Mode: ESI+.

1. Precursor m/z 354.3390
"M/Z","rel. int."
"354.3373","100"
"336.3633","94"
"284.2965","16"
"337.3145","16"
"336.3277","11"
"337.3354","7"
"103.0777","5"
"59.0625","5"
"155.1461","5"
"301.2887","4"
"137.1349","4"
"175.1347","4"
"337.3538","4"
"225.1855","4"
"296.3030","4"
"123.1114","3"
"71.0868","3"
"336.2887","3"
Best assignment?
The ion is C22H44NO2+. A better scan would help confirm this. RT 3.4 min.

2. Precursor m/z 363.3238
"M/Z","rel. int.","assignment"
"363.3232","100","C22H44NaO2+ precursor"
"251.1968","34","C14H28NaO2+"
"149.0220","18",""
"209.1485","13",""
"247.1305","3",""
"328.2866","3",""
"251.0474","2",""
"127.0694","1",""
"251.1263","1",""
"181.1326","1",""
"265.1402","1",""
"346.3007","1",""
"346.3111","1",""
"139.0789","1",""
What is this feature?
Best ion formula, uncertain: C22H44NaO2+. This ion alone may not settle the call. Estimated probability 0.69. RT 3.4 min.

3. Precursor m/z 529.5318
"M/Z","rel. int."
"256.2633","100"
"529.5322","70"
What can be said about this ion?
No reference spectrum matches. Tentative formulas, best first: C32H69N2O3+ 0.70. The first would be C32H68N2O3 as [M+H]+. RT 3.4 min.

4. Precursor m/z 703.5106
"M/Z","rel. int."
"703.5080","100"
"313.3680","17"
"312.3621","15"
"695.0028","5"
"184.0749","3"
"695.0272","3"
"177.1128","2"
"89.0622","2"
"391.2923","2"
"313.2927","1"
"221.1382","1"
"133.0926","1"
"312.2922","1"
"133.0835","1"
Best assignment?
Best ion formula, uncertain: C40H72NaO8+. This ion alone may not settle the call. RT 3.5 min.

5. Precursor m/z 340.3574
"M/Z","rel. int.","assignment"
"340.3575","100","C22H46NO+ precursor"
"282.3167","33","C19H40N+ (C3H6O lost)"
"323.2989","5",""
"310.3043","3",""
"270.2731","3",""
"322.3022","2",""
"322.3330","1",""
"284.2900","1",""
"197.1258","1",""
"322.3545","1",""
"311.3156","1",""
"55.0545","1",""
"295.3008","1",""
What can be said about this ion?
Best ion formula, uncertain: C22H46NO+. A better scan would help confirm this. Estimated probability 0.74. RT 3.5 min.

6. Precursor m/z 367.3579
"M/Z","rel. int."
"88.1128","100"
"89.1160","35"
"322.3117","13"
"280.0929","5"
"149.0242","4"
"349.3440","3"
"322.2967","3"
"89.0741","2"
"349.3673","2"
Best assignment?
Best ion formula, uncertain: C24H47O2+. RT 3.5 min.

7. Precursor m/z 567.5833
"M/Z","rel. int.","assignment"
"284.2944","100","C18H38NO+"
"567.5825","30","C36H75N2O2+ precursor"
"298.3116","13","C19H40NO+"
"507.2475","7",""
"284.3307","3",""
"270.3136","3",""
Identity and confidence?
Best ion formula, uncertain: C36H75N2O2+. Estimated probability 0.69. RT 3.5 min.

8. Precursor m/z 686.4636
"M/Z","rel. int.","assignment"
"391.2853","100","C24H39O4+"
"296.3317","37","C20H42N+"
"279.1585","26","C16H23O4+"
"149.0241","22","C8H5O3+"
"686.4613","16","C40H64NO8+ precursor"
"167.0338","6","C8H7O4+"
"205.0858","6","C12H13O3+"
"408.3094","4",""
"261.1427","3",""
What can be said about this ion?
Best ion formula, uncertain: C40H64NO8+. This ion alone may not settle the call. Estimated probability 0.85. RT 3.5 min.

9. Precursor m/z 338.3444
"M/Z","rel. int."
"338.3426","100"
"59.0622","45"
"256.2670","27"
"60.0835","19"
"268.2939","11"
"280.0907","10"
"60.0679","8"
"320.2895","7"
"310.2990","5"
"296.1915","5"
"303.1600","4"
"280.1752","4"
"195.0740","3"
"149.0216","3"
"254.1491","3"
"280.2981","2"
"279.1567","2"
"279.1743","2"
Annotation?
Best ion formula, uncertain: C22H44NO+. A better scan would help confirm this. RT 3.6 min.

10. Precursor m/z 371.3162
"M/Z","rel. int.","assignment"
"371.3152","100","C22H43O4+ precursor"
"129.0536","71","C6H9O3+"
"259.1913","31","C14H27O4+"
"111.0428","21","C6H7O2+"
"59.0632","21",""
"241.1800","17","C14H25O3+"
"354.3307","15",""
"147.0642","14","C6H11O4+"
"354.3655","12",""
"101.0598","12","C5H9O2+"
"298.3044","9",""
"295.3031","6",""
"57.0728","6",""
"83.0503","5",""
"88.1115","5",""
"55.0561","4",""
"354.2463","4",""
"311.2980","4",""
What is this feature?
Tentatively Di(2-ethylhexyl) adipate, CCCCC(CC)COC(=O)CCCCC(=O)OCC(CC)CCCC (C22H42O4, [M+H]+). Class: Fatty Acyls. A better scan would help confirm this. Estimated probability 0.50. RT 3.6 min.
Chance of each structure for C22H42O4 [M+H]+: Di(2-ethylhexyl) adipate, CCCCC(CC)COC(=O)CCCCC(=O)OCC(CC)CCCC: 0.50; Dioctyl adipate, CCCCCCCCOC(=O)CCCCC(=O)OCCCCCCCC: 0.11; none of these: 0.39

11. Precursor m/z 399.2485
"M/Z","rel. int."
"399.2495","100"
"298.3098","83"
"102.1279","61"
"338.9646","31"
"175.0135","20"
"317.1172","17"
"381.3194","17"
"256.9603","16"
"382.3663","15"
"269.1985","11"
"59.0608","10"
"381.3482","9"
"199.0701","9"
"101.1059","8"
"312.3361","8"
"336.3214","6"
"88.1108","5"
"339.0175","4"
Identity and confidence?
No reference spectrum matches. No formula scored well. Small ions: 102.1279 C6H16N+, 88.1108 C5H14N+, 59.0608 C2H7N2+. RT 3.6 min.

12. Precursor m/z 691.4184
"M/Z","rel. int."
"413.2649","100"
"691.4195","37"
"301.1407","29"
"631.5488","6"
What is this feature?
Best ion formula, uncertain: C40H60NaO8+. A better scan would help confirm this. Estimated probability 0.86. RT 3.6 min.

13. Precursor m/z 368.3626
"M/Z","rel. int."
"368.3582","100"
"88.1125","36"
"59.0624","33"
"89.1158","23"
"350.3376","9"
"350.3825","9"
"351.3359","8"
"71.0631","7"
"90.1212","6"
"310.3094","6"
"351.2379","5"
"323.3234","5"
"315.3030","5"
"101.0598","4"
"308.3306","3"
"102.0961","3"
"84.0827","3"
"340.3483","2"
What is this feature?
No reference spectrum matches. No formula scored well. Neutral losses: NH3 to 351.3359. Small ions: 88.1125 C5H14N+. RT 3.6 min.

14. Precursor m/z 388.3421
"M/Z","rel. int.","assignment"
"371.3158","100","C22H43O4+ (NH3 lost)"
"129.0548","45","C6H9O3+"
"388.3453","22","C22H46NO4+ precursor"
"259.1911","16","C14H27O4+ from *OC(=O)CCCCC(=O)OCC(CC)CCCC"
"111.0437","14","C6H7O2+"
"147.0646","14","C6H11O4+"
"241.1803","10",""
"101.0610","8",""
"371.2195","5",""
"71.0880","3",""
"83.0492","3",""
"57.0727","2",""
Identity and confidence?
[M+NH4]+ of C22H42O4, probably Di(2-ethylhexyl) adipate, CCCCC(CC)COC(=O)CCCCC(=O)OCC(CC)CCCC. Class: Fatty Acyls. Estimated probability 0.85. RT 3.6 min.
Chance of each structure for C22H42O4 [M+NH4]+: Di(2-ethylhexyl) adipate, CCCCC(CC)COC(=O)CCCCC(=O)OCC(CC)CCCC: 0.85; Dioctyl adipate, CCCCCCCCOC(=O)CCCCC(=O)OCCCCCCCC: 0.07; none of these: 0.08

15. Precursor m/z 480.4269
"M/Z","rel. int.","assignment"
"480.4212","100","C26H58NO6+ precursor"
"463.3976","65","C26H55O6+ (NH3 lost)"
"88.1131","17",""
"89.1163","10",""
"167.9910","8",""
"339.2851","7",""
"133.0847","6",""
"239.1558","5",""
"89.0595","4",""
"281.2443","3",""
"313.3024","2",""
"195.1294","2",""
"177.1149","2",""
"463.1320","2",""
"462.2667","2",""
"445.3722","2",""
"151.1155","2",""
"463.4434","1",""
Identity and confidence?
Best ion formula, uncertain: C26H58NO6+. Estimated probability 0.89. RT 3.6 min.

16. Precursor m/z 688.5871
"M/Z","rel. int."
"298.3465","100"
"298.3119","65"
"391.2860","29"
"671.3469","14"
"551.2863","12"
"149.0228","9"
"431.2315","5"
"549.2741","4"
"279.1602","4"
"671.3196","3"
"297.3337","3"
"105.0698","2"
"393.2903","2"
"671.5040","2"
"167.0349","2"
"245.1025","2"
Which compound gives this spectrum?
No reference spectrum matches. Tentative formulas, best first: C43H78NO5+ 0.56. The first would be C43H74O5 as [M+NH4]+. If C43H78NO5+: main product ions: 391.2860 C24H39O4+, 298.3465 C20H44N+, 298.3119 C19H40NO+, 149.0228 C8H5O3+. RT 3.6 min.

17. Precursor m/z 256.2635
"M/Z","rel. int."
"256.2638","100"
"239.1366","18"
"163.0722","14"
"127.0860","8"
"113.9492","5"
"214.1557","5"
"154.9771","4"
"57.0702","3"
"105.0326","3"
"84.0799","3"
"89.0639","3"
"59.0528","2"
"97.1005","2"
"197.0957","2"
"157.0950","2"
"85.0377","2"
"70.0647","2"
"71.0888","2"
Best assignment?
Best ion formula, uncertain: C16H34NO+. Possibly formed in the source. RT 3.7 min.

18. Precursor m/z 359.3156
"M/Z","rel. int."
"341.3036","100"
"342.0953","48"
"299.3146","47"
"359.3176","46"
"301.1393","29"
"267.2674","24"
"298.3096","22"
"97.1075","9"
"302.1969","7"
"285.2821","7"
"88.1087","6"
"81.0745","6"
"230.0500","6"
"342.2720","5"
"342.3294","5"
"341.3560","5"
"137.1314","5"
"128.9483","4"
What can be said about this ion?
Ion C21H43O4+, likely [M+H]+ of C21H42O4; structure open. RT 3.7 min.

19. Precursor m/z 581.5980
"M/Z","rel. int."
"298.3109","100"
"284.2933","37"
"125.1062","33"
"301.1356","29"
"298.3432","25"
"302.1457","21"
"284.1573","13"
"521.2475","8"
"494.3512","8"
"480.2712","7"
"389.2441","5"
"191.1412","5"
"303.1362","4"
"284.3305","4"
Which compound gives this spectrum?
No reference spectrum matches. Tentative formulas, best first: C37H77N2O2+ 0.31. RT 3.7 min.

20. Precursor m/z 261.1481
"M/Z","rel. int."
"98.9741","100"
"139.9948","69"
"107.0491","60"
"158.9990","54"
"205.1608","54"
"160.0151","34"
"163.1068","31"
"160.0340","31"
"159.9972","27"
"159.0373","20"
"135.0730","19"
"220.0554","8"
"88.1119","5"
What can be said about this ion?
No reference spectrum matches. No formula scored well. Small ions: 88.1119 C5H14N+. RT 3.7 min.

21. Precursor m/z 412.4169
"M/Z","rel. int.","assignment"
"395.3898","100","C26H51O2+ (NH3 lost)"
"412.4212","24",""
"377.3447","5",""
"356.2237","5",""
"301.1359","4",""
"137.1331","3",""
"111.1186","3",""
"394.3720","3",""
"123.1169","3",""
"165.1655","3",""
"233.2241","3",""
"331.3351","2",""
"191.1751","2",""
"69.0705","2",""
"359.3232","2",""
"97.1004","2",""
Best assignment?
Ion C26H54NO2+, likely [M+NH4]+ of C26H50O2; structure open. Class: Fatty Acyls. Estimated probability 0.80. RT 3.7 min.

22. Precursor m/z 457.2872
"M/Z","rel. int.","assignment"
"401.2246","100","C24H34O3P+ (C4H8 lost)"
"457.2874","81","C28H42O3P+ precursor"
"345.1628","28","C20H26O3P+"
"289.0979","13","C16H18O3P+"
Identity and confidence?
Ion C28H42O3P+, likely [M+H]+ of C28H41O3P; structure open. Estimated probability 0.71. RT 3.7 min.
Chance of each structure for C28H41O3P [M+H]+: CC(C)(C)c1cc(C(C)(C)C)c2op(O)oc3c(C(C)(C)C)cc(C(C)(C)C)cc3c2c1: 0.27; none of these: 0.73

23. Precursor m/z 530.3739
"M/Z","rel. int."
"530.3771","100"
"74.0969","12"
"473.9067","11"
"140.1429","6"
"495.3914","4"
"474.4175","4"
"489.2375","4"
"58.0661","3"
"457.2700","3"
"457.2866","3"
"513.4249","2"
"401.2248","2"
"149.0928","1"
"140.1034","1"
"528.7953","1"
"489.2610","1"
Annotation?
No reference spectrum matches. No formula scored well. Small ions: 140.1429 C9H18N+, 74.0969 C4H12N+, 58.0661 C3H8N+. RT 3.7 min.

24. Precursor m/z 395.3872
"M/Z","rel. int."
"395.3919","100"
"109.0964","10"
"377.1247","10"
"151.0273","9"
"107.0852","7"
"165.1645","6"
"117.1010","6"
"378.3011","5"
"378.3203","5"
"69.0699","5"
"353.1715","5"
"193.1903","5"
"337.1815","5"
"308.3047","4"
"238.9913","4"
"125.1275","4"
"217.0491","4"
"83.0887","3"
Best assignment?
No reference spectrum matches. No formula scored well. Small ions: 165.1645 C12H21+, 117.1010 C5H13N2O+, 107.0852 C8H11+, 69.0699 C5H9+. RT 3.8 min.

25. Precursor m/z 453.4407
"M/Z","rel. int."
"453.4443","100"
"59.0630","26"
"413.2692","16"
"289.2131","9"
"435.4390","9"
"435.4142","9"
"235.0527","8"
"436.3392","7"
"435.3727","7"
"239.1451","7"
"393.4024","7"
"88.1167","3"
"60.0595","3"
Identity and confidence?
Best ion formula, uncertain: C28H57N2O2+. This ion alone may not settle the call. RT 3.8 min.

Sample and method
Sample origin: Mus musculus
Material: dorsal root ganglia
Time: 24 weeks of age
Strain: C57BL/6
Treatment: high-fat diet plus streptozotocin
Title: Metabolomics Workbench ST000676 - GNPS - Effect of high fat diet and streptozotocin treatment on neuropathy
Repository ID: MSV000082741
